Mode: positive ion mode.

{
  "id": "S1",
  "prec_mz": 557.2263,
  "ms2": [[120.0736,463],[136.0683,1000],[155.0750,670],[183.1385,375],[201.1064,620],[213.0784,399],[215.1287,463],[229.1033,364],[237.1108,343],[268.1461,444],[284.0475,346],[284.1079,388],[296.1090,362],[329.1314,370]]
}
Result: Best ion formula, uncertain: C25H34N4NaO9+. Another ion of the same compound would help confirm this. (p = 0.58). Eluted at 2.8 min.

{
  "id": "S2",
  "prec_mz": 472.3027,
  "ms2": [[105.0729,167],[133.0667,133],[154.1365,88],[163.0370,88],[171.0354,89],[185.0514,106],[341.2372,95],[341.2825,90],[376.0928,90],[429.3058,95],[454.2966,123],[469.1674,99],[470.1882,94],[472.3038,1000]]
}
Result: Best ion formula, uncertain: C26H43NNaO5+. A better scan would help confirm this. Eluted at 4.1 min.

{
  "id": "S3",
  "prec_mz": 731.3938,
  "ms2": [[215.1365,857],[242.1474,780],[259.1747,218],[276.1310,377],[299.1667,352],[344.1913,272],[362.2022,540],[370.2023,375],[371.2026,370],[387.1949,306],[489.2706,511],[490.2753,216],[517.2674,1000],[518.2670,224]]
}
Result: No annotation. Eluted at 2.9 min.

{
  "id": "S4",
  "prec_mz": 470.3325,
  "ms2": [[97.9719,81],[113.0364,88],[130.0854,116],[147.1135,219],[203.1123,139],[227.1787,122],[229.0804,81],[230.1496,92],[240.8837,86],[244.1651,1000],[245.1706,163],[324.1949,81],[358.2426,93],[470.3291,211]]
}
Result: Not annotated. Eluted at 1.9 min.

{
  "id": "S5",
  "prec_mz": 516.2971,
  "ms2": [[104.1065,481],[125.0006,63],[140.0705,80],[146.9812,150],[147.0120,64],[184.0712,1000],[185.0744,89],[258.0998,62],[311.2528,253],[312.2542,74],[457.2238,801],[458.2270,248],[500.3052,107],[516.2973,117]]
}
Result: Mass differences fit C3H9N to 457.2238. By mass alone: 104.1065 C5H14NO+. Possible markers: 104.1065 (choline). Eluted at 5.3 min.

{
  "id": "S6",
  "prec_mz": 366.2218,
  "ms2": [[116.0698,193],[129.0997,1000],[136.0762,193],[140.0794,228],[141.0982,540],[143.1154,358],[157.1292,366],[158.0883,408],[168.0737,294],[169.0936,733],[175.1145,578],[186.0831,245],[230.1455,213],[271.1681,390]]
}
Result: By mass alone: 116.0698 C5H10NO2+. Eluted at 2.4 min.

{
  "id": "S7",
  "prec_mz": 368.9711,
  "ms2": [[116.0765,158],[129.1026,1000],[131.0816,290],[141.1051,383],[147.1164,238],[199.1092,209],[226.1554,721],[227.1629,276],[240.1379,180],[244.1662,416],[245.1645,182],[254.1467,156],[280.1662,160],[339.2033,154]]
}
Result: Not annotated. Eluted at 2.1 min.

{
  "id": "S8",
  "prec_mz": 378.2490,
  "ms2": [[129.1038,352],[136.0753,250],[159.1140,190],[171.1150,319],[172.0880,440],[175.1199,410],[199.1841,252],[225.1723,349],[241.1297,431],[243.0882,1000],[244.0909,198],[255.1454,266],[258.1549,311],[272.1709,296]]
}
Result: No confident match or formula. Eluted at 2.3 min.

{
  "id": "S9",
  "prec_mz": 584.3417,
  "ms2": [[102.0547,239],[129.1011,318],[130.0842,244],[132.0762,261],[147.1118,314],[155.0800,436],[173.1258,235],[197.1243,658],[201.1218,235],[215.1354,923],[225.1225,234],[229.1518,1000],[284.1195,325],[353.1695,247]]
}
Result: By mass alone: 147.1118 C6H15N2O2+, 102.0547 C4H8NO2+. Eluted at 2.9 min.

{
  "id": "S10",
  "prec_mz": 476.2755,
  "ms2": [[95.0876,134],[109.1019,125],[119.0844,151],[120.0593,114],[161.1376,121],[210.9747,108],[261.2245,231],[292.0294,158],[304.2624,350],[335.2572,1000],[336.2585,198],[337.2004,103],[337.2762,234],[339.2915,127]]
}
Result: Best ion formula, uncertain: C23H43NO7P+. Likely class: Glycerophospholipids. (p = 0.76). Eluted at 5.1 min.
Peak assignments: 95.0876 C7H11+ | 109.1019 C8H13+ | 119.0844 C9H11+ | 261.2245 C18H29O+ | 335.2572 C21H35O3+ | 337.2762 C21H37O3+ | 339.2915 C21H39O3+

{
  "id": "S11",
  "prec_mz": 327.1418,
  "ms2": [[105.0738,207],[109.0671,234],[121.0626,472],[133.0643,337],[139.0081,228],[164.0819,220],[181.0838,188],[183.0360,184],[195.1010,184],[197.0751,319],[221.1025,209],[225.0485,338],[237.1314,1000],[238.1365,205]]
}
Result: Mass differences fit C5H8O4 to 195.1010, C6H10O4 to 181.0838. By mass alone: 109.0671 C7H9O+. Eluted at 3.4 min.

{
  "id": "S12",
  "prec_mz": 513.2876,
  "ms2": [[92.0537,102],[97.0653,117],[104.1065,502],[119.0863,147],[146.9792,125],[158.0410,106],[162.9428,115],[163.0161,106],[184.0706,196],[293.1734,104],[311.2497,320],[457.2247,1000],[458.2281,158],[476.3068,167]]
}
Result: Mass differences fit C4H8 to 457.2247. By mass alone: 104.1065 C5H14NO+. Possible markers: 104.1065 (choline). Eluted at 5.4 min.

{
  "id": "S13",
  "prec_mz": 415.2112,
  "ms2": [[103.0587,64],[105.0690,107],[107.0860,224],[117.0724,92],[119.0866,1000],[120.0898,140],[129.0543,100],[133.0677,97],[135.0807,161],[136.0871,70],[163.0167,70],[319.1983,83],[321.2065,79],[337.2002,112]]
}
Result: Likely formula C24H30O6 ([M+H]+, ion C24H31O6+). (p = 0.73). Eluted at 5.3 min.
Possible structures (probability): Dimethyldibenzylidene sorbitol, Cc1ccc(C2OC3COC(c4ccc(C)c(C)c4)OC3C(C(O)CO)O2)cc1C as [M+H]+: 0.16 | COCC(Cc1ccc(OC)c(OC)c1)C(COC)Cc1cc(OC)c2c(c1)OCO2 as [M+H-H2O]+: 0.10 | CCc1ccc(C2OC3COC(c4ccc(CC)cc4)OC3C(C(O)CO)O2)cc1 as [M+H]+: 0.08 | other: 0.66
Peak assignments: 105.0690 C8H9+ | 107.0860 C8H11+ | 119.0866 C9H11+ | 129.0543 C6H9O3+ | 135.0807 C9H11O+

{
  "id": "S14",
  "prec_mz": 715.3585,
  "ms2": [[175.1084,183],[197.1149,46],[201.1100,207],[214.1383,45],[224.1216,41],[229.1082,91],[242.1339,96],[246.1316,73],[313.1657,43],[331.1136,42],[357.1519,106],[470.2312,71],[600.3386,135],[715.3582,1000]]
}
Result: Unknown. Eluted at 2.4 min.

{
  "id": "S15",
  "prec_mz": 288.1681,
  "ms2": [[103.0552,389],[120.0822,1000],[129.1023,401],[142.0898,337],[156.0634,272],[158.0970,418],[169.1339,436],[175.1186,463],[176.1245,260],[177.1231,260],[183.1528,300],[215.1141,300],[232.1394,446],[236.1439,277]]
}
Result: Not annotated. Eluted at 2.2 min.

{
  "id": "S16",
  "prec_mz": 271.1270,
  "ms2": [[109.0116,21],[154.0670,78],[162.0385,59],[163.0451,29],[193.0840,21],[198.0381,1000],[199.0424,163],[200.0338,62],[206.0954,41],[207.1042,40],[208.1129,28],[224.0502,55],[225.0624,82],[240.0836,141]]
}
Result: Tentative formulas, best first: C16H19N2S+ 0.56. The first would be C16H18N2S as [M+H]+. If C16H19N2S+: fragments: 240.0836 C15H14NS+, 206.0954 C15H12N+, 198.0381 C12H8NS+, 162.0385 C9H8NS+, 154.0670 C11H8N+. Eluted at 3.2 min.

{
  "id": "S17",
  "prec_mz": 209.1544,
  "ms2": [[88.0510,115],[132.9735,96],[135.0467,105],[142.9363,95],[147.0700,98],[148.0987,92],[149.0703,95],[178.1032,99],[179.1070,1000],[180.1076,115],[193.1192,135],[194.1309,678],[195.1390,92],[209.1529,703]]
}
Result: Best ion formula, uncertain: C13H21O2+. (p = 0.56). Eluted at 4.3 min.
Peak assignments: 179.1070 C11H15O2+ | 195.1390 C12H19O2+ | 209.1529 C13H21O2+ precursor

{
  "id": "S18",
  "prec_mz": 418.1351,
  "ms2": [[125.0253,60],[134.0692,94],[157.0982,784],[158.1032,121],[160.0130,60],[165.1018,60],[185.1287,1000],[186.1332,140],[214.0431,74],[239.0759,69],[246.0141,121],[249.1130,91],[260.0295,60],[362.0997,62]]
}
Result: Best ion formula, uncertain: C21H25ClN3O2S+. Likely class: Benzothiazines. (p = 0.57). Eluted at 3.8 min.
Peak assignments: 157.0982 C7H13N2O2+ | 165.1018 C9H13N2O+ | 185.1287 C9H17N2O2+ | 246.0141 C13H9ClNS+ | 362.0997 C19H21ClNO2S+

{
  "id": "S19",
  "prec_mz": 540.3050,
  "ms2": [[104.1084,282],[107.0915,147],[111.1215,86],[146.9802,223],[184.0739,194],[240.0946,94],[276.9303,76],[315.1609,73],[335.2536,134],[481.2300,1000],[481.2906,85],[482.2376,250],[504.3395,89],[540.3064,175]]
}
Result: Tentatively the lipid LPC 18:3 (C26H48NO7P, [M+Na]+). Another ion of the same compound would help confirm this. (p = 0.51). Eluted at 5.2 min.
Peak assignments: 104.1084 C5H14NO+ | 481.2300 C23H39NaO7P+ | 540.3064 C26H48NNaO7P+ precursor

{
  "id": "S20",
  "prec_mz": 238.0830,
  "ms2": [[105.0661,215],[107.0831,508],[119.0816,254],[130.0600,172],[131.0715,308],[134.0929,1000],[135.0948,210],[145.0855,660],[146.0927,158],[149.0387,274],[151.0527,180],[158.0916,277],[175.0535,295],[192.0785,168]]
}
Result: Tentative formulas, best first: C10H12N3O4+ 0.86. The first would be C10H11N3O4 as [M+H]+. If C10H12N3O4+: fragment formulas: 192.0785 C9H10N3O2+, 151.0527 C7H7N2O2+, 130.0600 C4H8N3O2+. Mass differences fit CH2O2 to 192.0785. Eluted at 2.9 min.

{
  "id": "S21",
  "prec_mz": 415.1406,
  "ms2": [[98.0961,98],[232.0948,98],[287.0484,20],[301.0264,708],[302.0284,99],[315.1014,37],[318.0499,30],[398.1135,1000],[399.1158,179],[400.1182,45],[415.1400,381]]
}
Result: Best ion formula, uncertain: C17H21F6N2O3+. A better scan would help confirm this. Eluted at 3.3 min.

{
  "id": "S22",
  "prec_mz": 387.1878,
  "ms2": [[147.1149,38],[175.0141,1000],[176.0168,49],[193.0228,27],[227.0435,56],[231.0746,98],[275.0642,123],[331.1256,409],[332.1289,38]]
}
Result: Best ion formula, uncertain: C21H27N2O5+. A better scan would help confirm this. (p = 0.72). Eluted at 4.8 min.

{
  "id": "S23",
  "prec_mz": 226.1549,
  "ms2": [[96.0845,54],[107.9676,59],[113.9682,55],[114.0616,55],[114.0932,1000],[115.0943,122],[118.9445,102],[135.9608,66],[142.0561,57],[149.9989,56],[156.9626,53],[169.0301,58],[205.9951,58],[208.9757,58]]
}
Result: Best ion formula, uncertain: C11H20N3O2+. Another ion of the same compound would help confirm this. (p = 0.59). Eluted at 1.7 min.
Peak assignments: 114.0932 C6H12NO+

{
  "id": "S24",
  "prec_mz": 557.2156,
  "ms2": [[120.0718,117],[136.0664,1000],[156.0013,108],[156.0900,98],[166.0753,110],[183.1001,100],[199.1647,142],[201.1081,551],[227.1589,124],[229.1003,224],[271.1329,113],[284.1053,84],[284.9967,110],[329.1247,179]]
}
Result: Best ion formula, uncertain: C25H34N4NaO9+. Another ion of the same compound would help confirm this. (p = 0.68). Eluted at 2.7 min.
Peak assignments: 284.9967 C7H6N2NaO9+

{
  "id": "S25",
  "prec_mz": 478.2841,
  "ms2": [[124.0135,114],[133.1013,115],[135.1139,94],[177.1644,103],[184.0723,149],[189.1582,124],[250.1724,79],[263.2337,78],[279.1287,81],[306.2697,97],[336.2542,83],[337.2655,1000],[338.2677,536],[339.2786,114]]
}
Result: Mass differences fit C2H8NO4P to 337.2655. Eluted at 5.4 min.

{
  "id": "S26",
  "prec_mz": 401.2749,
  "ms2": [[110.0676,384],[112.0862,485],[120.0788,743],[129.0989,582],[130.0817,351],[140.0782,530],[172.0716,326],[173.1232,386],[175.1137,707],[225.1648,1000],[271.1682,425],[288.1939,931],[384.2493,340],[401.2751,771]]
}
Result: Mass differences fit NH3 to 384.2493. Eluted at 2.4 min.

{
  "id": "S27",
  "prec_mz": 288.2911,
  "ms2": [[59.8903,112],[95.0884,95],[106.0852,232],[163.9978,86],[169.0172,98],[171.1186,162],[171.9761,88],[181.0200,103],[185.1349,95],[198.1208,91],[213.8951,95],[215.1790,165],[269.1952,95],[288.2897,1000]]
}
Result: Best ion formula, uncertain: C17H38NO2+. A better scan would help confirm this. Eluted at 4.5 min.

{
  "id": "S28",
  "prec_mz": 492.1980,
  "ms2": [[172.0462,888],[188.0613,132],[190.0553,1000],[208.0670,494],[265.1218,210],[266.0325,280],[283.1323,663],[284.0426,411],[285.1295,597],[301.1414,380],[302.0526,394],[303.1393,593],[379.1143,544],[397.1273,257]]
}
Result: Tentative formulas, best first: C21H35NO10P+ 0.09. Eluted at 1.0 min.

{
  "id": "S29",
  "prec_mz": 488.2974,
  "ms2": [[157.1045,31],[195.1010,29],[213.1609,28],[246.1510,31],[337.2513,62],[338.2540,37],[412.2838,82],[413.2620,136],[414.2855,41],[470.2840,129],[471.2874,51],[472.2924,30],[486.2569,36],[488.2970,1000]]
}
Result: Best ion formula, uncertain: C26H43NNaO6+. Eluted at 3.5 min.

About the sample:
Species: Homo sapiens
Acquired on: maXis
Method: organic extract, maXis
Material: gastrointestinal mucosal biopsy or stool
Data set: Human dataset
Tags: Human, Gastrointestinal tract
